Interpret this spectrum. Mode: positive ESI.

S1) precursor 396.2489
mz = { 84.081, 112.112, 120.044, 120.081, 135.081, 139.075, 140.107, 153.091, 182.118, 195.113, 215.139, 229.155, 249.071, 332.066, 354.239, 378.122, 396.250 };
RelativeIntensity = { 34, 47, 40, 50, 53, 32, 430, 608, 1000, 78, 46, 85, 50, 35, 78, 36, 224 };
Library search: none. Tentative formulas, best first: C20H34N3O5+, score 0.20. Fragments with one fitting formula: 140.107 C8H14NO+, 135.081 C9H11O+, 120.081 C8H10N+. It comes off at 0.6 min.

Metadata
Sample origin: Bacillus subtilis
MS platform: Q Exactive
Study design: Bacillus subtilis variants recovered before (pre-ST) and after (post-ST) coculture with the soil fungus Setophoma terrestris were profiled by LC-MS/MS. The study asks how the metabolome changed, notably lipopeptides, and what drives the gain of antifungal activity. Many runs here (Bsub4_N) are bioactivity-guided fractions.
Preparation in this study: Cells grown in LB, quenched in cold methanol, sonicated, dried, resuspended in 50% methanol with 1% formic acid. Q Exactive, C18 Kinetex column, water/acetonitrile with formic acid gradient, positive mode data-dependent MS/MS.
Project: Bacillus-Fungus interaction IV
